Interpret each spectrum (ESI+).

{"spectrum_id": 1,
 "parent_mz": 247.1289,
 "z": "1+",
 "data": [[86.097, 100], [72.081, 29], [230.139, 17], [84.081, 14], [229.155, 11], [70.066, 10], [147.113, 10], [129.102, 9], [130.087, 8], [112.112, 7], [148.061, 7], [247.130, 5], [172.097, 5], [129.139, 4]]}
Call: Likely formula C10H18N2O5 ([M+H]+, ion C10H19N2O5+). Class: Carboxylic acids and derivatives. (p = 0.94). tR 22 s.
Possible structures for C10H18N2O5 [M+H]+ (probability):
  Ile-Asp, CCC(C)C(N)C(=O)NC(CC(=O)O)C(=O)O: 0.13
  Leu-Asp, CC(C)CC(N)C(=O)NC(CC(=O)O)C(=O)O: 0.11
  Asp-Ile, CCC(C)C(NC(=O)C(N)CC(=O)O)C(=O)O: 0.07
  not listed: 0.69
Peak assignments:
  m/z 70.066 C4H8N+
  m/z 72.081 C4H10N+
  m/z 84.081 C5H10N+
  m/z 86.097 C5H12N+
  m/z 112.112 C7H14N+
  m/z 129.102 C6H13N2O+
  m/z 129.139 C7H17N2+
  m/z 130.087 C6H12NO2+
  m/z 147.113 C6H15N2O2+
  m/z 148.061 C5H10NO4+ (C5H9NO lost)
  m/z 172.097 C8H14NO3+ (C2H5NO2 lost)
  m/z 247.130 precursor

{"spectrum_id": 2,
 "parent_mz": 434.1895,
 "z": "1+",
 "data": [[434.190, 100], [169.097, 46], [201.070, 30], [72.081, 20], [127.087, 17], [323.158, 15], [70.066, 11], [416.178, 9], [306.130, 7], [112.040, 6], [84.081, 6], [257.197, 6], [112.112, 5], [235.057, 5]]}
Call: Likely formula C17H31N5O4S2 ([M+H]+, ion C17H32N5O4S2+). Class: Carboxylic acids and derivatives. (p = 0.87). tR 23 s.
Peak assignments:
  m/z 70.066 C4H8N+
  m/z 72.081 C4H10N+
  m/z 84.081 C5H10N+
  m/z 112.040 C5H6NO2+
  m/z 112.112 C7H14N+
  m/z 127.087 C6H11N2O+
  m/z 169.097 C8H13N2O2+
  m/z 257.197 C12H25N4O2+
  m/z 306.130 C12H24N3O2S2+
  m/z 323.158 C12H27N4O2S2+
  m/z 416.178 C17H30N5O3S2+ (H2O lost)
  m/z 434.190 precursor

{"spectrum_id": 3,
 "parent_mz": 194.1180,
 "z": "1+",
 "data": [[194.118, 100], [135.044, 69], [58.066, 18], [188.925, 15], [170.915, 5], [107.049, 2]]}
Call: Tentatively (4-carboxyphenyl)methyl-trimethylazanium, C[N+](C)(C)Cc1ccc(C(=O)O)cc1 or a related isomer (C11H16NO2, [M]+). Class: Benzene and substituted derivatives. (p = 0.52). tR 2 s.
Possible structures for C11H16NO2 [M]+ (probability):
  (4-carboxyphenyl)methyl-trimethylazanium, C[N+](C)(C)Cc1ccc(C(=O)O)cc1: 0.39
  (3-carboxyphenyl)methyl-trimethylazanium, C[N+](C)(C)Cc1cccc(C(=O)O)c1: 0.03
  not listed: 0.58
Peak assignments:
  m/z 58.066 C3H8N+
  m/z 135.044 C8H7O2+ (C3H9N lost)
  m/z 194.118 precursor

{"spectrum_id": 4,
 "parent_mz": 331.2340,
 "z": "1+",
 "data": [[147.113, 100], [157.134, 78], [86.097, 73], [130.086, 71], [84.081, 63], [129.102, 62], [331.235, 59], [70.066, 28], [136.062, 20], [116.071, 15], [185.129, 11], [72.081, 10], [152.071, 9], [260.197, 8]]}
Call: Tentatively alanylisoleucyllysine, CCC(C)C(NC(=O)C(C)N)C(=O)NC(CCCCN)C(=O)O or a related isomer (C15H30N4O4, [M+H]+). Class: Polypeptides. (p = 0.52). tR 20 s.
Possible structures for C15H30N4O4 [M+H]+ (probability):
  alanylisoleucyllysine, CCC(C)C(NC(=O)C(C)N)C(=O)NC(CCCCN)C(=O)O: 0.08
  alanylleucyllysine, CC(C)CC(NC(=O)C(C)N)C(=O)NC(CCCCN)C(=O)O: 0.06
  not listed: 0.86
Peak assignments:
  m/z 70.066 C4H8N+
  m/z 72.081 C4H10N+
  m/z 84.081 C5H10N+
  m/z 86.097 C5H12N+
  m/z 116.071 C5H10NO2+
  m/z 129.102 C6H13N2O+
  m/z 130.086 C6H12NO2+
  m/z 147.113 C6H15N2O2+
  m/z 152.071 C8H10NO2+
  m/z 157.134 C8H17N2O+
  m/z 185.129 C9H17N2O2+
  m/z 260.197 C12H26N3O3+ (C3H5NO lost)
  m/z 331.235 precursor

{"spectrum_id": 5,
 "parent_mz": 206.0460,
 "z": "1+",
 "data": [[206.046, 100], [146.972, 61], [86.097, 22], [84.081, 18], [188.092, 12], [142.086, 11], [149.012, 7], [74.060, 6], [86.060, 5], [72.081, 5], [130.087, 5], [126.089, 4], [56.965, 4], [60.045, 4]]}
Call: [M+Na]+ of C5H13NO4S; best candidate, uncertain: choline sulfate, C[N+](C)(C)CCOS(=O)(=O)[O-]. (p = 0.54). tR 17 s.
Possible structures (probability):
  choline sulfate, C[N+](C)(C)CCOS(=O)(=O)[O-] as [M+Na]+: 0.54
  (2-hydroxy-2-sulfoethyl)-trimethylazanium, C[N+](C)(C)CC(O)S(=O)(=O)O as [M+Na]+: 0.04
  not listed: 0.42
Peak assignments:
  m/z 60.045 C2H6NO+
  m/z 72.081 C4H10N+
  m/z 74.060 C3H8NO+
  m/z 84.081 C5H10N+
  m/z 86.060 C4H8NO+
  m/z 86.097 C5H12N+
  m/z 126.089 C5H13NNaO+ (SO3 lost)
  m/z 146.972 C2H4NaO4S+ (C3H9N lost)
  m/z 206.046 precursor

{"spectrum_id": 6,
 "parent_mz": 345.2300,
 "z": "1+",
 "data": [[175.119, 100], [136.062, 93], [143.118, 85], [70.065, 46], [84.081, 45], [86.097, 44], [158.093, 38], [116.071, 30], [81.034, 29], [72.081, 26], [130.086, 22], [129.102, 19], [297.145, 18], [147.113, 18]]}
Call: Small ions: 158.093 C6H12N3O2+, 147.113 C6H15N2O2+, 143.118 C7H15N2O+, 136.062 C5H6N5+, 116.071 C5H10NO2+, 86.097 C5H12N+, 84.081 C5H10N+, 81.034 C5H5O+, 72.081 C4H10N+, 70.065 C4H8N+. Possible markers: 136.062 (protonated adenine), 86.097 (leucine or isoleucine immonium), 84.081 (lysine or pipecolate immonium). tR 20 s.

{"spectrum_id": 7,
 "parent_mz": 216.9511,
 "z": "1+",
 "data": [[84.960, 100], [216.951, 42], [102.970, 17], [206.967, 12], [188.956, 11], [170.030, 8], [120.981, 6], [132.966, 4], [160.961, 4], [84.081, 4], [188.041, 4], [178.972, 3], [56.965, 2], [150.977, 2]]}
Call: Likely inorganic or metal-containing ion. (p = 0.80). tR 14 s.

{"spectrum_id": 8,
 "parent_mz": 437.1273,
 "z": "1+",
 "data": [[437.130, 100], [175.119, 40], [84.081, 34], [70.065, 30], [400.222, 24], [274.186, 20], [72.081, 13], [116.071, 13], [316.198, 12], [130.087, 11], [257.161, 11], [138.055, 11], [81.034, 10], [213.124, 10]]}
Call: Small ions: 138.055 C7H8NO2+, 130.087 C6H12NO2+, 116.071 C5H10NO2+, 84.081 C5H10N+, 81.034 C5H5O+, 72.081 C4H10N+, 70.065 C4H8N+. Possible markers: 84.081 (lysine or pipecolate immonium), 70.065 (proline immonium). tR 19 s.

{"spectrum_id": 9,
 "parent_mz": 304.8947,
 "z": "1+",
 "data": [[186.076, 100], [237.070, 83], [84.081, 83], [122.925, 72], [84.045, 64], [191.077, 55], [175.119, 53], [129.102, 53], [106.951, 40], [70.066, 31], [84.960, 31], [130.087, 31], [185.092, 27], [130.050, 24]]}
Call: Likely inorganic or metal-containing ion. This scan alone may not settle the call. (p = 0.63). tR 14 s.

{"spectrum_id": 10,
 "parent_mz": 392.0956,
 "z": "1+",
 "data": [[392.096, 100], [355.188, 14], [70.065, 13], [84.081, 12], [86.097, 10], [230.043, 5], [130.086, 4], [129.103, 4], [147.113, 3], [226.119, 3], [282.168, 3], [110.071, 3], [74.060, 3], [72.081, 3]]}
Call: Likely formula C16H19NO9 ([M+Na]+, ion C16H19NNaO9+). This ion alone may not settle the call. (p = 0.90). tR 33 s.
Peak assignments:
  m/z 70.065 C4H8N+
  m/z 72.081 C4H10N+
  m/z 74.060 C3H8NO+
  m/z 84.081 C5H10N+
  m/z 86.097 C5H12N+
  m/z 130.086 C6H12NO2+
  m/z 230.043 C10H9NNaO4+
  m/z 392.096 precursor

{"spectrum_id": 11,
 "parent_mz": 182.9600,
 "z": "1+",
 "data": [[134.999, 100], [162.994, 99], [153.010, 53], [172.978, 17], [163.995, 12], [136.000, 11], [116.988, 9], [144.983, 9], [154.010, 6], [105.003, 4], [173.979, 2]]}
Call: Reads as calcium adduct ion (CaC6H2NO2Na+). (p = 0.59). tR 13 s.

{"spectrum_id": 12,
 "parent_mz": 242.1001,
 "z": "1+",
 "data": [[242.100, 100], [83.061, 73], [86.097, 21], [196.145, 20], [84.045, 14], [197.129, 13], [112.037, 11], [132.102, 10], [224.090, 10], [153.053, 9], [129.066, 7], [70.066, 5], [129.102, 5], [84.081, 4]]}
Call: Ion formula C9H17NNaO5+; adduct and structure open. tR 31 s.

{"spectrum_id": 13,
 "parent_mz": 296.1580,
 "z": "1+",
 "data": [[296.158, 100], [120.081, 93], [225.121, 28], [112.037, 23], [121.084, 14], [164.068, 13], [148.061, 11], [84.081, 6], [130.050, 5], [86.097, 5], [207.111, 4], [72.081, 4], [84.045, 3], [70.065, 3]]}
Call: Likely formula C12H23N3O4 ([M+Na]+, ion C12H23N3NaO4+). (p = 0.87). tR 29 s.
Peak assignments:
  m/z 72.081 C4H10N+
  m/z 84.081 C5H10N+
  m/z 86.097 C5H12N+
  m/z 112.037 C3H7NNaO2+
  m/z 120.081 C8H10N+
  m/z 130.050 C5H8NO3+
  m/z 148.061 C5H10NO4+
  m/z 164.068 C7H11NNaO2+
  m/z 207.111 C9H16N2NaO2+ (C3H7NO2 lost)
  m/z 225.121 C9H18N2NaO3+ (C3H5NO lost)
  m/z 296.158 precursor

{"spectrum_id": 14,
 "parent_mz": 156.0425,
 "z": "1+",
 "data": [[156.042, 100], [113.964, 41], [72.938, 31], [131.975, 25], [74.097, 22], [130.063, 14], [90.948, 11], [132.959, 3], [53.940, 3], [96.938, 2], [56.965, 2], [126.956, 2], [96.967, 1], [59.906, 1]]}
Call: Likely inorganic or metal-containing ion. This scan alone may not settle the call. (p = 0.68). tR 6 s.

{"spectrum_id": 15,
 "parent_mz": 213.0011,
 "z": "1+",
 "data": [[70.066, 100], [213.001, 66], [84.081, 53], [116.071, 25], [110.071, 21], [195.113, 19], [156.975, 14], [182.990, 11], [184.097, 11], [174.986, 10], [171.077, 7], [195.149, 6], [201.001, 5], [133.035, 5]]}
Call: Precursor loses CH2O to 182.990. tR 18 s.

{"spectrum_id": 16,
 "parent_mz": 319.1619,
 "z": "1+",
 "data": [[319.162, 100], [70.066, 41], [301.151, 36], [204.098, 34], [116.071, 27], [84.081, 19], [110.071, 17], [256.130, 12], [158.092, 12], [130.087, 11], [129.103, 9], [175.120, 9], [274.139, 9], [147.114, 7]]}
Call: Likely formula C12H22N4O6 ([M+H]+, ion C12H23N4O6+). Class: Carboxylic acids and derivatives. (p = 0.84). tR 17 s.
Possible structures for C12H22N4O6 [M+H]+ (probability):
  Imidazolone A, NC(CCCN=C1NC(=O)C(CC(O)C(O)CO)N1)C(=O)O: 0.32
  NC1=NC(CC(O)C(O)CO)C(=O)N1CCCC(N)C(=O)O: 0.09
  N=C1NC(=O)C(CC(O)C(O)CO)N1CCCC(N)C(=O)O: 0.07
  CC1(O)NC(=NCCCC(N)C(=O)O)NC(C)(C(=O)O)C1O: 0.04
  not listed: 0.48
Peak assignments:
  m/z 70.066 C4H8N+
  m/z 84.081 C5H10N+
  m/z 110.071 C5H8N3+
  m/z 116.071 C5H10NO2+
  m/z 129.103 C6H13N2O+
  m/z 130.087 C6H12NO2+
  m/z 147.114 C6H15N2O2+
  m/z 158.092 C6H12N3O2+
  m/z 175.120 C6H15N4O2+
  m/z 204.098 C7H14N3O4+
  m/z 256.130 C11H18N3O4+ (CH5NO2 lost)
  m/z 274.139 C11H20N3O5+ (CH3NO lost)
  m/z 301.151 C12H21N4O5+ (H2O lost)
  m/z 319.162 precursor

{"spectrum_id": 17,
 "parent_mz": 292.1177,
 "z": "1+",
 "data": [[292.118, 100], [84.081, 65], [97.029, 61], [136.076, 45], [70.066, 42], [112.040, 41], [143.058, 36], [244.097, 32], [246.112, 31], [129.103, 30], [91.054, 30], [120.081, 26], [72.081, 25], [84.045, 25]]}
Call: Best ion formula, uncertain: C15H18NO5+. This spectrum alone may not be enough to confirm it. (p = 0.78). tR 28 s.
Peak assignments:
  m/z 70.066 C4H8N+
  m/z 72.081 C4H10N+
  m/z 84.045 C4H6NO+
  m/z 84.081 C5H10N+
  m/z 91.054 C7H7+
  m/z 97.029 C5H5O2+
  m/z 112.040 C5H6NO2+
  m/z 120.081 C8H10N+
  m/z 136.076 C8H10NO+
  m/z 244.097 C14H14NO3+ (CH4O2 lost)
  m/z 292.118 precursor

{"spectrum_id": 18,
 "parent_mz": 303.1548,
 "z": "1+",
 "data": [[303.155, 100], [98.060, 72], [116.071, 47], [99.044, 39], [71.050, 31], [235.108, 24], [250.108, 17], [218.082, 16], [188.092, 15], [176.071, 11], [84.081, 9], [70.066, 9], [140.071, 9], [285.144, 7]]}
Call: [M+H]+ of C13H22N2O6; best candidate, uncertain: Mycosporine glutaminol, COC1=C(NC(CO)CCC(N)=O)CC(O)(CO)CC1=O. Class: Carboxylic acids and derivatives. (p = 0.62). tR 19 s.
Possible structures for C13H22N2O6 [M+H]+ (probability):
  Mycosporine glutaminol, COC1=C(NC(CO)CCC(N)=O)CC(O)(CO)CC1=O: 0.62
  Mycosporine-ornithine, COC1=C(NCCCC(N)C(=O)O)CC(O)(CO)CC1=O: 0.07
  not listed: 0.31
Peak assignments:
  m/z 70.066 C4H8N+
  m/z 71.050 C4H7O+
  m/z 84.081 C5H10N+
  m/z 98.060 C5H8NO+
  m/z 99.044 C5H7O2+
  m/z 116.071 C5H10NO2+
  m/z 140.071 C7H10NO2+
  m/z 176.071 C10H10NO2+
  m/z 188.092 C8H14NO4+
  m/z 218.082 C12H12NO3+ (CH11NO3 lost)
  m/z 235.108 C12H15N2O3+ (CH8O3 lost)
  m/z 250.108 C13H16NO4+ (2 H2O + NH3 lost)
  m/z 285.144 C13H21N2O5+ (H2O lost)
  m/z 303.155 precursor

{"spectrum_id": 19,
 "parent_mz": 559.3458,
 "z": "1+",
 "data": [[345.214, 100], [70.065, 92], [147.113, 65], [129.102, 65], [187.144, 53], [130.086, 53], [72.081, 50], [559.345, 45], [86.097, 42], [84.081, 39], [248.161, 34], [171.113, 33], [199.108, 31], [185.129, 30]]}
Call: Likely formula C25H46N6O8 ([M+H]+, ion C25H47N6O8+). Class: Polypeptides. (p = 0.87). tR 29 s.
Peak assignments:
  m/z 70.065 C4H8N+
  m/z 72.081 C4H10N+
  m/z 84.081 C5H10N+
  m/z 86.097 C5H12N+
  m/z 129.102 C6H13N2O+
  m/z 130.086 C6H12NO2+
  m/z 147.113 C6H15N2O2+
  m/z 171.113 C8H15N2O2+
  m/z 185.129 C9H17N2O2+
  m/z 187.144 C9H19N2O2+
  m/z 199.108 C9H15N2O3+
  m/z 248.161 C10H22N3O4+
  m/z 345.214 C15H29N4O5+
  m/z 559.345 precursor

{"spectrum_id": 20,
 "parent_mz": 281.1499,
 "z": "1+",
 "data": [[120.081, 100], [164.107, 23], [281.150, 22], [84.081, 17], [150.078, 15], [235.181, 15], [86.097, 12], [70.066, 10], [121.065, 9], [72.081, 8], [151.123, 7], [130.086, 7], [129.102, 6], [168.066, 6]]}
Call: Best ion formula, uncertain: C14H21N2O4+. Class: Carboxylic acids and derivatives. (p = 0.89). tR 25 s.
Peak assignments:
  m/z 70.066 C4H8N+
  m/z 72.081 C4H10N+
  m/z 84.081 C5H10N+
  m/z 86.097 C5H12N+
  m/z 120.081 C8H10N+
  m/z 121.065 C8H9O+
  m/z 129.102 C6H13N2O+
  m/z 130.086 C6H12NO2+
  m/z 151.123 C9H15N2+
  m/z 164.107 C10H14NO+
  m/z 168.066 C8H10NO3+
  m/z 281.150 precursor

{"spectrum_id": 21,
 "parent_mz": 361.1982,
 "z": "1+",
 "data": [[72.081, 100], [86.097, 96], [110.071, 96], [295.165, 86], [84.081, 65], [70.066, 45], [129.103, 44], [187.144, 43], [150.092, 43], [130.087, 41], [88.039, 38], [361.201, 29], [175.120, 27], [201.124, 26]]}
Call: Best ion formula, uncertain: C16H29N2O7+. (p = 0.51). tR 27 s.
Peak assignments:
  m/z 70.066 C4H8N+
  m/z 72.081 C4H10N+
  m/z 84.081 C5H10N+
  m/z 86.097 C5H12N+
  m/z 88.039 C3H6NO2+
  m/z 129.103 C6H13N2O+
  m/z 130.087 C6H12NO2+
  m/z 150.092 C9H12NO+
  m/z 187.144 C9H19N2O2+
  m/z 201.124 C9H17N2O3+
  m/z 295.165 C15H23N2O4+ (CH6O3 lost)
  m/z 361.201 precursor

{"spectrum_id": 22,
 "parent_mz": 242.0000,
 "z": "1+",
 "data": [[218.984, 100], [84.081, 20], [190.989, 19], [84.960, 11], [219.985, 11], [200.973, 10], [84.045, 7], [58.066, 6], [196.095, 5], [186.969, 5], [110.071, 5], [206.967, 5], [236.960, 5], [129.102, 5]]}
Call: Likely inorganic or metal-containing ion. (p = 0.80). tR 14 s.

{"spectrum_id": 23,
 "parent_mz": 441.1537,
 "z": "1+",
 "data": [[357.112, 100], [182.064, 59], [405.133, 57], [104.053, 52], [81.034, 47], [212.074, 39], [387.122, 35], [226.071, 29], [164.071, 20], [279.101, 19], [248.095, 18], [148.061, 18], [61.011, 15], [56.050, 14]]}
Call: Likely formula C16H28N2O10S ([M+H]+, ion C16H29N2O10S+). (p = 0.86). tR 21 s.
Possible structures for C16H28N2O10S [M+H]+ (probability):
  CSCCC(NCC(=O)C(O)C(O)C(O)CO)C(=O)NC(CCC(=O)O)C(=O)O (in silico): 0.19
  not listed: 0.81
Peak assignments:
  m/z 56.050 C3H6N+
  m/z 61.011 C2H5S+
  m/z 81.034 C5H5O+
  m/z 104.053 C4H10NS+
  m/z 148.061 C5H10NO4+
  m/z 164.071 C9H10NO2+
  m/z 182.064 C9H12NOS+
  m/z 212.074 C10H14NO2S+
  m/z 226.071 C10H12NO5+
  m/z 248.095 C10H18NO4S+
  m/z 279.101 C10H19N2O5S+
  m/z 357.112 C15H21N2O6S+ (CH8O4 lost)
  m/z 387.122 C16H23N2O7S+ (3 H2O lost)
  m/z 405.133 C16H25N2O8S+ (2 H2O lost)

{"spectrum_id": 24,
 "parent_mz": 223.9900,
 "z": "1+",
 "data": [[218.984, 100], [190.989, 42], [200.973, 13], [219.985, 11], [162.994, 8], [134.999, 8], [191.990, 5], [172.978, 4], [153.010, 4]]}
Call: Likely metal adduct ion. (p = 0.58). tR 13 s.

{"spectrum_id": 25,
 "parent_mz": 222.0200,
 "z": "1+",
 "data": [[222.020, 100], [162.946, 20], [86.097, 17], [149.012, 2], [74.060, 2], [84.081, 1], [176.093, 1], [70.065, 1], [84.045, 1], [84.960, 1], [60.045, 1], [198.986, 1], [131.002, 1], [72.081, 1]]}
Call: [M+K]+ of C5H13NO4S; best candidate, uncertain: choline sulfate, C[N+](C)(C)CCOS(=O)(=O)[O-]. This scan alone may not settle the call. (p = 0.70). tR 15 s.
Possible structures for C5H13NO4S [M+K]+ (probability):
  choline sulfate, C[N+](C)(C)CCOS(=O)(=O)[O-]: 0.70
  not listed: 0.30
Peak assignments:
  m/z 60.045 C2H6NO+
  m/z 70.065 C4H8N+
  m/z 74.060 C3H8NO+
  m/z 84.045 C4H6NO+
  m/z 84.081 C5H10N+
  m/z 86.097 C5H12N+
  m/z 162.946 C2H4KO4S+ (C3H9N lost)
  m/z 222.020 precursor

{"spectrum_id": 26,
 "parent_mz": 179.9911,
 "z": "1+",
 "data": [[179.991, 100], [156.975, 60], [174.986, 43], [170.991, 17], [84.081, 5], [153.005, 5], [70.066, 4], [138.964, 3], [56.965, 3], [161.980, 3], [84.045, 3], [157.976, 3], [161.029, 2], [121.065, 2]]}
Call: Likely inorganic or metal-containing ion. (p = 0.80). tR 15 s.

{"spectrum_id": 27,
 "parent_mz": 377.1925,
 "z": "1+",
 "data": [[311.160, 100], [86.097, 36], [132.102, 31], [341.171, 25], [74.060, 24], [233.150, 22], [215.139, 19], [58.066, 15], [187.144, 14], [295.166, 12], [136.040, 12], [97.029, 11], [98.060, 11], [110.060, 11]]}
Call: Best ion formula, uncertain: C16H29N2O8+. Class: Carboxylic acids and derivatives. (p = 0.72). tR 29 s.
Peak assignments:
  m/z 58.066 C3H8N+
  m/z 74.060 C3H8NO+
  m/z 86.097 C5H12N+
  m/z 97.029 C5H5O2+
  m/z 98.060 C5H8NO+
  m/z 110.060 C6H8NO+
  m/z 132.102 C6H14NO2+
  m/z 136.040 C7H6NO2+
  m/z 187.144 C9H19N2O2+
  m/z 215.139 C10H19N2O3+
  m/z 233.150 C10H21N2O4+
  m/z 295.166 C15H23N2O4+ (CH6O4 lost)
  m/z 311.160 C15H23N2O5+ (CH6O3 lost)
  m/z 341.171 C16H25N2O6+ (2 H2O lost)

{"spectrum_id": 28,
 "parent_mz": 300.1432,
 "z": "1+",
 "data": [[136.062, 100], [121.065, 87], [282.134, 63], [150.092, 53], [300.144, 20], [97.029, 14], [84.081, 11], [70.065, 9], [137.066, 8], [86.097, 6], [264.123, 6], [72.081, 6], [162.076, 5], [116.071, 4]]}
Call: Likely formula C14H21NO6 ([M+H]+, ion C14H22NO6+). (p = 0.73). tR 23 s.
Peak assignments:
  m/z 70.065 C4H8N+
  m/z 72.081 C4H10N+
  m/z 84.081 C5H10N+
  m/z 86.097 C5H12N+
  m/z 97.029 C5H5O2+
  m/z 116.071 C5H10NO2+
  m/z 121.065 C8H9O+
  m/z 150.092 C9H12NO+
  m/z 162.076 C6H12NO4+
  m/z 264.123 C14H18NO4+ (2 H2O lost)
  m/z 282.134 C14H20NO5+ (H2O lost)
  m/z 300.144 precursor

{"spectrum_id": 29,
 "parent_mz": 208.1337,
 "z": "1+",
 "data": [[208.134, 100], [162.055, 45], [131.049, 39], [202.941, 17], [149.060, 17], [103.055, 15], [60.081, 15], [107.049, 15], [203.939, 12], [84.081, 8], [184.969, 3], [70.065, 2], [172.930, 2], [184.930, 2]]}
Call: Ion formula C12H18NO2+; adduct and structure open. (p = 0.98). tR 35 s.
Possible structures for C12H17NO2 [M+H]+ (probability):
  Phenylalanine betaine, C[N+](C)(C)C(Cc1ccccc1)C(=O)[O-]: 0.11
  not listed: 0.89
Peak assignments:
  m/z 60.081 C3H10N+
  m/z 70.065 C4H8N+
  m/z 84.081 C5H10N+
  m/z 103.055 C8H7+
  m/z 107.049 C7H7O+
  m/z 131.049 C9H7O+ (C3H11NO lost)
  m/z 149.060 C9H9O2+ (C3H9N lost)
  m/z 208.134 precursor

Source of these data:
Sample origin: Mus musculus
Mass spectrometer: Q Exactive
Preparation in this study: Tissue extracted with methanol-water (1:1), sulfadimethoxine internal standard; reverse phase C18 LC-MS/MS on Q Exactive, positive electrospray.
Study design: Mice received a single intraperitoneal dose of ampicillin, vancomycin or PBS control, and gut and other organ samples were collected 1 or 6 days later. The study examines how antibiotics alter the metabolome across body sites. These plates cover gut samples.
Extract: methanol-water (1:1)
Method: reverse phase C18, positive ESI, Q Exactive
Dataset: ABX 3D Mouse Plates 1-16
Keywords: 3DMouse
